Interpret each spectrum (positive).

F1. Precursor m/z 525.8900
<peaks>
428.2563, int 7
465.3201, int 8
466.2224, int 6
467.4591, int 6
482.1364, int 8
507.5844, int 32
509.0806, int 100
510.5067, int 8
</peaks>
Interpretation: Reads as inorganic or metal-containing ion. A better scan would help confirm this. (p = 0.73). It comes off at 51 s.

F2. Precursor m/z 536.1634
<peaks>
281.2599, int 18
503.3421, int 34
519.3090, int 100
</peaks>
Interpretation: Reads as siloxane background ion. A better scan would help confirm this. (p = 0.93). It comes off at 70 s.

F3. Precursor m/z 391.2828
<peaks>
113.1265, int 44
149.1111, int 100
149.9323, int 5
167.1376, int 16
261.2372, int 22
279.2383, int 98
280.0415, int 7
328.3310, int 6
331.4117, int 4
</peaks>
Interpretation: Best ion formula, uncertain: C24H39O4+. A better scan would help confirm this. Much of the strong signal is not assigned to this ion. It comes off at 72 s.

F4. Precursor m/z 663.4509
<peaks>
439.2025, int 12 C26H32O4P+
495.2639, int 100 C30H40O4P+
551.3270, int 78 C34H48O4P+
607.3893, int 26 C38H56O4P+ (loss of C4H8)
663.4523, int 5 C42H64O4P+ precursor
</peaks>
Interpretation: Likely Tris(2,4-di-tert-butylphenyl)phosphate, CC(C)(C)c1ccc(OP(=O)(Oc2ccc(C(C)(C)C)cc2C(C)(C)C)Oc2ccc(C(C)(C)C)cc2C(C)(C)C)c(C(C)(C)C)c1 (C42H63O4P, [M+H]+). Likely class: Organic phosphoric acids and derivatives. (p = 0.80). It comes off at 72 s.
Chance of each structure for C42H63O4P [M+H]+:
- Tris(2,4-di-tert-butylphenyl)phosphate, CC(C)(C)c1ccc(OP(=O)(Oc2ccc(C(C)(C)C)cc2C(C)(C)C)Oc2ccc(C(C)(C)C)cc2C(C)(C)C)c(C(C)(C)C)c1: 0.80
- tris(3,5-ditert-butylphenyl) phosphate, CC(C)(C)c1cc(OP(=O)(Oc2cc(C(C)(C)C)cc(C(C)(C)C)c2)Oc2cc(C(C)(C)C)cc(C(C)(C)C)c2)cc(C(C)(C)C)c1: 0.04
- something else: 0.16

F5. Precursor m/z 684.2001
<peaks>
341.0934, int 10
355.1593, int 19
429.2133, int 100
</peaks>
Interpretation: Reads as siloxane background ion. A better scan would help confirm this. (p = 0.93). It comes off at 74 s.

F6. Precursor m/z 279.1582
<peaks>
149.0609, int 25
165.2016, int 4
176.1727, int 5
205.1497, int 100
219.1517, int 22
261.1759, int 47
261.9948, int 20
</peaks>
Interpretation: Ion formula C16H23O4+; adduct and structure open. A better scan would help confirm this. Much of the strong signal is not assigned to this ion. It comes off at 75 s.

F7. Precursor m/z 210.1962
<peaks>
98.0962, int 11 C6H12N+
113.1075, int 6 C6H13N2+ (loss of C6H11N)
138.1272, int 22 C9H16N+ (loss of C3H8N2)
148.1116, int 6
150.0910, int 5
150.1274, int 5 C10H16N+ (loss of C2H8N2)
153.1380, int 100 C9H17N2+ (loss of C3H7N)
164.1062, int 17
164.9576, int 7
167.9930, int 4
192.1004, int 6
193.1691, int 10 C12H21N2+ (loss of NH3)
210.1964, int 18 C12H24N3+ precursor
</peaks>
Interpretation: Likely formula C12H23N3 ([M+H]+, ion C12H24N3+). (p = 0.83). It comes off at 76 s.

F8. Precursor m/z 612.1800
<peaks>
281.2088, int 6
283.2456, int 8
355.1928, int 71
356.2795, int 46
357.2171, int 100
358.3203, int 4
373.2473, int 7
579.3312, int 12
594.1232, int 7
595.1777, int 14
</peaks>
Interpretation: Reads as siloxane background ion. A better scan would help confirm this. (p = 0.82). It comes off at 79 s.

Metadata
Species: Homo sapiens
MS platform: LTQ Orbitrap Velos
Study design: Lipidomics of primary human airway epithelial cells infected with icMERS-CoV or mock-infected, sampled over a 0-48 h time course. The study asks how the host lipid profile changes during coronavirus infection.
Time: 12 h
Material: primary human airway epithelial cells
Method: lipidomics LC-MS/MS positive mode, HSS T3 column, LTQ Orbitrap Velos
Treatment: icMERS-CoV infection
Dataset: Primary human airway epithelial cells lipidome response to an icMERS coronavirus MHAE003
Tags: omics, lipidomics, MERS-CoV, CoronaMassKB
